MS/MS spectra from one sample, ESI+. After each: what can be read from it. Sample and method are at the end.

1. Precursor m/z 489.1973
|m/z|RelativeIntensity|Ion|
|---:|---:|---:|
|93.070|138|C7H9+|
|121.065|999|C8H9O+|
|122.068|97||
|127.037|118||
|127.075|110|C7H11O2+|
|139.076|156|C8H11O2+|
|149.094|114||
|159.116|177|C12H15+|
|163.041|141||
|169.123|103|C10H17O2+|
|175.110|98||
|177.055|499|C10H9O3+|
|177.129|129||
|179.108|129||
|187.112|113|C13H15O+|
|205.123|692|C13H17O2+|
|206.125|152||
|223.133|352|C13H19O3+|
Interpretation: Likely formula C22H32O12 ([M+H]+, ion C22H33O12+). Estimated probability 0.71. It comes off at 188 s.

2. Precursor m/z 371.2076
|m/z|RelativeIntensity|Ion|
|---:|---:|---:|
|85.028|115|C4H5O2+|
|107.086|82|C8H11+|
|109.066|94|C7H9O+|
|121.100|83||
|127.040|104|C6H7O3+|
|133.101|353|C10H13+|
|135.082|87||
|137.096|415|C9H13O+|
|145.050|144|C6H9O4+|
|149.097|118|C10H13O+|
|149.132|178|C11H17+|
|151.112|545|C10H15O+|
|165.127|999|C11H17O+|
|166.130|85||
|177.055|76|C10H9O3+|
|191.143|210|C13H19O+|
|209.154|980|C13H21O2+|
|210.151|245||
Interpretation: Likely formula C19H30O7 ([M+H]+, ion C19H31O7+). Estimated probability 0.88. It comes off at 237 s.

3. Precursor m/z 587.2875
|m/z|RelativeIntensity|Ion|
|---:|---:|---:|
|120.081|999|C8H10N+|
|146.060|313|C9H8NO+|
|164.071|140|C9H10NO2+|
|188.143|539|C13H18N+|
|232.158|289|C14H20N2O+•|
|259.145|140||
|270.113|116|C16H16NO3+|
|277.133|121|C18H17N2O+|
|282.113|135|C17H16NO3+|
|293.129|145|C18H17N2O2+|
|309.124|195|C18H17N2O3+|
|329.150|140|C18H21N2O4+|
|355.129|121|C19H19N2O5+|
|417.183|377||
|418.185|124||
|458.209|127||
|502.197|951|C28H28N3O6+|
|503.201|361||
Interpretation: Likely formula C33H38N4O6 ([M+H]+, ion C33H39N4O6+). Class: Carboxylic acids and derivatives. Estimated probability 0.87. It comes off at 253 s.

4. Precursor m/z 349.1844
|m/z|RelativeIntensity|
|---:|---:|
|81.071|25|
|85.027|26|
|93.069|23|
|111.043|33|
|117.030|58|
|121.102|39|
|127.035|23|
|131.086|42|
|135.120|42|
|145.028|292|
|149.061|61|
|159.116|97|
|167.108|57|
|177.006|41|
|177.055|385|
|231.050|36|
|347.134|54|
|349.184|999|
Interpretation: Low-mass fragments fit 159.116 C12H15+, 131.086 C10H11+. It comes off at 186 s.

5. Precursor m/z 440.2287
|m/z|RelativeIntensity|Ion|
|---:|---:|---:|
|95.087|84||
|121.065|139|C8H9O+|
|123.081|71||
|127.039|153|C6H7O3+|
|135.117|133|C10H15+|
|151.039|999|C8H7O3+|
|152.043|70||
|153.128|326|C10H17O+|
|154.131|75||
|169.049|70|C8H9O4+|
|169.121|70||
|173.136|61||
|177.054|61|C10H9O3+|
|289.054|104||
|295.081|89|C14H15O7+|
|395.190|53||
|397.185|235|C20H29O8+|
|440.223|71|C22H34NO8+ precursor|
Interpretation: Ion formula probably C22H34NO8+. Estimated probability 0.79. It comes off at 208 s.

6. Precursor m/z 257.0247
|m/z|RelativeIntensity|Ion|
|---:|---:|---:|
|69.045|327|C3H5N2+|
|125.015|999|C7H6Cl+|
|126.019|64||
|127.012|194||
|136.007|243|C8H5Cl+•|
|138.005|60||
|139.005|49|C6H4ClN2+|
|146.976|74|C6H5Cl2+|
|153.010|268|C8H6ClO+|
|154.018|109||
|155.008|58||
|158.975|37||
|163.006|65|C8H4ClN2+|
|170.976|490|C8H5Cl2+|
|172.973|287||
|188.987|206|C8H7Cl2O+|
|190.983|63||
|257.025|631|C11H11Cl2N2O+ precursor|
Interpretation: [M+H]+ of C11H10Cl2N2O; best candidate, uncertain: 1-(2,4-dichlorophenyl)-2-imidazol-1-ylethanol, OC(Cn1ccnc1)c1ccc(Cl)cc1Cl. Class: Benzene and substituted derivatives. Estimated probability 0.68. It comes off at 220 s.
Candidates for C11H10Cl2N2O [M+H]+, with the chance of each: 1-(2,4-dichlorophenyl)-2-imidazol-1-ylethanol, OC(Cn1ccnc1)c1ccc(Cl)cc1Cl, p=0.68; other, p=0.32

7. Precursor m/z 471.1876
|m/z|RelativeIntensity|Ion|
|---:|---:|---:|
|87.044|46|C4H7O2+|
|97.027|61|C5H5O2+|
|109.028|72|C6H5O2+|
|109.065|126|C7H9O+|
|121.064|188|C8H9O+|
|127.039|144|C6H7O3+|
|137.096|747|C9H13O+|
|138.100|83||
|145.050|71|C6H9O4+|
|149.060|90|C9H9O2+|
|149.096|65|C10H13O+|
|159.028|111|C6H7O5+|
|163.112|74|C11H15O+|
|177.128|56|C12H17O+|
|205.123|69|C13H17O2+|
|207.139|71|C13H19O2+|
|223.134|999|C13H19O3+|
|224.136|177||
Interpretation: Ion formula probably C22H31O11+. Estimated probability 0.78. It comes off at 238 s.

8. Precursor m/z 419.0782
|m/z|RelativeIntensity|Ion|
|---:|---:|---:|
|69.045|77|C3H5N2+|
|121.065|72|C8H9O+|
|127.039|36||
|153.128|89|C10H17O+|
|158.978|37||
|160.974|38||
|177.055|90|C10H9O3+|
|203.036|150||
|212.005|39||
|239.014|94|C11H9Cl2N2+|
|241.009|84||
|242.117|76|C15H16NO2+|
|257.025|915|C11H11Cl2N2O+|
|258.030|124||
|259.021|453||
|260.027|47||
|261.020|43|C10H11Cl2N2O2+|
|419.077|999|C17H21Cl2N2O6+ precursor|
Interpretation: Ion formula probably C17H21Cl2N2O6+. Estimated probability 0.56. It comes off at 197 s.
Candidates for C17H20Cl2N2O6 [M+H]+, with the chance of each: OCC1OC(OC(Cn2ccnc2)c2cc(Cl)ccc2Cl)C(O)C(O)C1O (in silico), p=0.06; OCC1OC(OC(Cn2ccnc2)c2ccc(Cl)cc2Cl)C(O)C(O)C1O (in silico), p=0.04; OCC1OC(OC(Cn2ccnc2)c2ccc(Cl)c(Cl)c2)C(O)C(O)C1O (in silico), p=0.03; other, p=0.87

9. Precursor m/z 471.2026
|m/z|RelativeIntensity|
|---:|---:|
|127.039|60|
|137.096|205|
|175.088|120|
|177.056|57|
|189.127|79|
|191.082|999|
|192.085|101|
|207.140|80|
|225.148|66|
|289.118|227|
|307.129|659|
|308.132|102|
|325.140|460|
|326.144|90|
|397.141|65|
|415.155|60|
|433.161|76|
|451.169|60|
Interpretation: Ion formula probably C26H31O8+. A better scan would help confirm this. Some main peaks are unassigned, so the spectrum may be mixed. It comes off at 227 s.

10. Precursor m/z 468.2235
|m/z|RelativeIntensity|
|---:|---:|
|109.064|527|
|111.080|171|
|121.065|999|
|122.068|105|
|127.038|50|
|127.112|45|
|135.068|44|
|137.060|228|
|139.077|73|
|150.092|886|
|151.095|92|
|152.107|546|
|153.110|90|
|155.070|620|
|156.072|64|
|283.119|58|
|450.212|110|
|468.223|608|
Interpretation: Neutral losses: H2O to 450.212. Low-mass fragments fit 155.070 C8H11O3+, 152.107 C9H14NO+, 150.092 C9H12NO+, 137.060 C8H9O2+, 121.065 C8H9O+, 111.080 C7H11O+. It comes off at 188 s.

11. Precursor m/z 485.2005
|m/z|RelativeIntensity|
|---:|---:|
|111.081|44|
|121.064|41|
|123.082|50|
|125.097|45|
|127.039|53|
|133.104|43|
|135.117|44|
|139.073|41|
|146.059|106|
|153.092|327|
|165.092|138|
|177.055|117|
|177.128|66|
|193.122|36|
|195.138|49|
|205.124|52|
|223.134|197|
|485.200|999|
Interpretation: Low-mass fragments fit 165.092 C10H13O2+, 135.117 C10H15+, 125.097 C8H13O+, 111.081 C7H11O+. It comes off at 208 s.

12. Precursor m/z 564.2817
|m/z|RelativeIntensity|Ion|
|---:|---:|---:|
|105.033|54|C7H5O+|
|121.065|198|C8H9O+|
|125.060|98|C7H9O2+|
|145.028|221|C9H5O2+|
|145.102|62||
|152.107|199|C9H14NO+|
|163.040|172|C9H7O3+|
|173.096|132|C12H13O+|
|177.055|999|C10H9O3+|
|178.059|133||
|187.113|126||
|205.122|99|C13H17O2+|
|215.107|115|C14H15O2+|
|233.118|70|C14H17O3+|
|237.197|80||
|258.113|276|C15H16NO3+|
|259.116|69||
|564.280|169|C29H42NO10+ precursor|
Interpretation: Ion formula probably C29H42NO10+. Estimated probability 0.55. It comes off at 249 s.

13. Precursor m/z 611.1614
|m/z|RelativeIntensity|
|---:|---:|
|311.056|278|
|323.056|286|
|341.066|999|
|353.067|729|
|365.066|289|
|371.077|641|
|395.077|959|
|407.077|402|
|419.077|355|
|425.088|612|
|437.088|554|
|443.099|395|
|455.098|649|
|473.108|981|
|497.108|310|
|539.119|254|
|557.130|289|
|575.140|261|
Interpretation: The ion is C27H31O16+. It comes off at 192 s.

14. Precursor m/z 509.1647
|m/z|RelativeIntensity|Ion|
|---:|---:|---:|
|121.066|93||
|131.048|75||
|145.029|76||
|150.090|60||
|152.107|110||
|161.097|57|C11H13O+|
|163.039|70|C9H7O3+|
|177.054|404|C10H9O3+|
|197.128|49||
|202.060|69|C10H11NaO3+•|
|204.099|53||
|326.138|50||
|329.085|108||
|365.123|70|C18H21O8+|
|447.162|300|C21H28NaO9+|
|448.166|62||
|449.145|82|C22H25O10+|
|509.165|999|C22H30NaO12+ precursor|
Interpretation: Likely formula C22H30O12 ([M+Na]+, ion C22H30NaO12+). Another ion of the same compound would help confirm this. Estimated probability 0.73. It comes off at 212 s.

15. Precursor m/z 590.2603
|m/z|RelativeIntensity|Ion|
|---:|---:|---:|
|121.064|32||
|127.039|30||
|131.049|114|C9H7O+|
|152.107|35||
|282.149|999|C18H20NO2+|
|283.153|215||
|284.156|22||
|289.072|71|C15H13O6+|
|444.202|104|C24H30NO7+|
|445.207|29||
Interpretation: Ion formula probably C30H40NO11+. Estimated probability 0.67. It comes off at 258 s.

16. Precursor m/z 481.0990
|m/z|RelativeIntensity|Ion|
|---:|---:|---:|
|85.029|40||
|121.065|172|C8H9O+|
|122.068|125||
|145.029|45|C9H5O2+|
|152.107|120||
|153.112|103||
|163.039|652|C9H7O3+|
|164.043|407||
|165.045|272||
|169.122|109||
|266.047|57||
|272.047|53||
|309.082|48||
|319.045|999|C15H11O8+|
|320.047|208||
|387.134|75||
|429.050|42||
|459.063|40||
Interpretation: [M+H]+ of C21H20O13; a weak lead is Quercetagitrin, O=c1c(O)c(-c2ccc(O)c(O)c2)oc2cc(OC3OC(CO)C(O)C(O)C3O)c(O)c(O)c12 or something close to it. Class: Flavonoids. Estimated probability 0.61. It comes off at 201 s.

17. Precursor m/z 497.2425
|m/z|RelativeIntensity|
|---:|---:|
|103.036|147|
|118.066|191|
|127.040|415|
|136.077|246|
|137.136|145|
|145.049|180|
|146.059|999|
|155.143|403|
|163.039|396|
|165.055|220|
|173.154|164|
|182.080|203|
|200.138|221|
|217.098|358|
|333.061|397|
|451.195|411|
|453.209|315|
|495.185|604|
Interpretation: Low-mass fragments fit 173.154 C10H21O2+, 155.143 C10H19O+. It comes off at 221 s.

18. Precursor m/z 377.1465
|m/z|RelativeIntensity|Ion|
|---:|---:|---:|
|113.095|48|C7H13O+|
|121.101|62|C9H13+|
|135.068|86||
|145.028|103|C9H5O2+|
|148.076|82|C9H10NO+|
|149.090|52||
|150.091|327|C9H12NO+|
|172.088|169|C12H12O+•|
|177.055|281|C10H9O3+|
|200.083|50||
|216.079|59||
|217.082|48|C8H13N2O5+|
|243.087|999|C12H11N4O2+ (piece *n1c2nc(=O)[nH]c(=O)c-2nc2cc(C)c(C)cc21)|
|244.091|124||
|283.046|79||
|311.056|50||
|325.059|87||
|377.148|494|C17H21N4O6+ precursor|
Interpretation: [M+H]+ of C17H20N4O6, probably Riboflavin, Cc1cc2nc3c(=O)[nH]c(=O)nc-3n(CC(O)C(O)C(O)CO)c2cc1C. Class: Pteridines and derivatives. Estimated probability 0.84. It comes off at 198 s.
Candidates for C17H20N4O6 [M+H]+, with the chance of each: Riboflavin, Cc1cc2nc3c(=O)[nH]c(=O)nc-3n(CC(O)C(O)C(O)CO)c2cc1C, p=0.84; Cc1cc2nc(-c3nnco3)c(=O)n(CC(O)C(O)C(O)CO)c2cc1C, p=0.04; Cc1cc2nc3[nH]c(=O)n(CC(O)C(O)C(O)CO)c(=O)c3nc2cc1C, p=0.03; other, p=0.09

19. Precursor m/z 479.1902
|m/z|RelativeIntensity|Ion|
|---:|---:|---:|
|145.029|56||
|147.043|44|C9H7O2+|
|163.039|157|C9H7O3+|
|177.054|128|C10H9O3+|
|209.151|77|C11H22NaO2+|
|231.136|39||
|289.054|45|C11H13O9+|
|307.124|35||
|317.068|111||
|318.069|44||
|331.082|51||
|375.180|55|C21H27O6+|
|393.189|186|C19H30NaO7+|
|394.190|44||
|409.153|97||
|435.199|497|C21H32NaO8+|
|436.202|202||
|479.190|999|C22H32NaO10+ precursor|
Interpretation: Ion formula probably C22H32NaO10+. Estimated probability 0.80. It comes off at 255 s.

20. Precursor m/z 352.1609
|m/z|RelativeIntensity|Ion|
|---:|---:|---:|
|85.028|368|C4H5O2+|
|87.009|240||
|97.029|185|C5H5O2+|
|105.018|251|C3H5O4+|
|109.029|327|C6H5O2+|
|127.039|999|C6H7O3+|
|145.029|872|C9H5O2+|
|145.048|707||
|147.029|123|C5H7O5+|
|149.059|185|C9H9O2+|
|155.145|128||
|158.999|166||
|159.028|485|C6H7O5+|
|177.008|177||
|177.055|961|C10H9O3+|
|178.056|122||
|231.049|236||
|305.091|219||
Interpretation: Ion formula probably C14H26NO9+. Estimated probability 0.78. It comes off at 190 s.

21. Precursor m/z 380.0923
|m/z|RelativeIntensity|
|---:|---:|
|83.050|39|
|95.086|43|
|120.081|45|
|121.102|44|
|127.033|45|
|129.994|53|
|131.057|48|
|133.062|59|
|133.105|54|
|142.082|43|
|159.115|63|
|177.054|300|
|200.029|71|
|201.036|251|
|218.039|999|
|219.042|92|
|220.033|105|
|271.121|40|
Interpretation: Formula candidates: C16H18N3O6S+ (78% of fragment height). The first would be C16H17N3O6S as [M+H]+. Under C16H18N3O6S+: main product ions: 218.039 C10H8N3OS+, 201.036 C12H9OS+, 177.054 C10H9O3+, 127.033 C5H7N2S+, 121.102 C9H13+, 120.081 C8H10N+, 95.086 C7H11+. Neutral losses: C6H10O5 to 218.039. It comes off at 195 s.

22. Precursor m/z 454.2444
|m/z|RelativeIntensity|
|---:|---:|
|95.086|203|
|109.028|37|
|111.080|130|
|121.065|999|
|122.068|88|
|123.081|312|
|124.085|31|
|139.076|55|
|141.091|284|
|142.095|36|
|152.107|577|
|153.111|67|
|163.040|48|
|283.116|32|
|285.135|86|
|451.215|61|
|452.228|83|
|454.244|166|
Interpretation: Low-mass fragments fit 152.107 C9H14NO+, 141.091 C8H13O2+, 139.076 C8H11O2+, 123.081 C8H11O+, 121.065 C8H9O+. It comes off at 211 s.

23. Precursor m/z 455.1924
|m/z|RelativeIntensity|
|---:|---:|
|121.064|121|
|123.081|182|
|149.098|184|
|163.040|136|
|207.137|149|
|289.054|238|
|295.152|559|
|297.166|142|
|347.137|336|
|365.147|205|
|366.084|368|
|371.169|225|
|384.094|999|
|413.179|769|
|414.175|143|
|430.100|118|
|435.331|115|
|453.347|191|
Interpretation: The ion is C22H31O10+. Another ion of the same compound would help confirm this. It comes off at 224 s.

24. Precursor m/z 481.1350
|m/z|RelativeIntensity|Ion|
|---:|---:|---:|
|109.029|105|C6H5O2+|
|121.066|149||
|127.039|208|C6H7O3+|
|151.039|999|C8H7O3+|
|152.040|100||
|153.018|176|C7H5O4+|
|183.029|103|C8H7O5+|
|193.050|157|C10H9O4+|
|195.029|379|C9H7O5+|
|205.051|122||
|219.033|203||
|249.039|133|C12H9O6+|
|261.040|131|C13H9O6+|
|279.053|115||
|297.063|130||
|319.083|168||
|329.068|188||
|359.080|144||
Interpretation: Likely formula C22H24O12 ([M+H]+, ion C22H25O12+). A better scan would help confirm this. Estimated probability 0.91. It comes off at 214 s.

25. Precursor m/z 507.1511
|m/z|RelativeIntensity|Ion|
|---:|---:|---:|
|284.068|26||
|312.064|106|C17H12O6+•|
|330.075|181|C17H14O7+•|
|331.077|32||
|345.098|999|C18H17O7+|
|346.102|224||
|347.102|31||
Interpretation: [M+H]+ of C24H26O12; a weak lead is COc1cc(-c2cc(=O)c3c(O)c(OC)c(OC)cc3o2)ccc1OC1OC(CO)C(O)C(O)C1O or something close to it. Class: Flavonoids. Estimated probability 0.52. It comes off at 228 s.

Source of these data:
Source given for the study: food metagenome
Acquired on: maXis
Study design: Global FoodOmics survey of fruit and vegetable metabolomes from many different foods, extracted with ethanol and profiled by untargeted LC-MS/MS. Each food item is a separate sample, with blanks and a standard mix as controls.
Sample metadata: extract: ethanol; method: dilution 1x
Project: GFOP - Food - Plate16 fruit/veg
Tags: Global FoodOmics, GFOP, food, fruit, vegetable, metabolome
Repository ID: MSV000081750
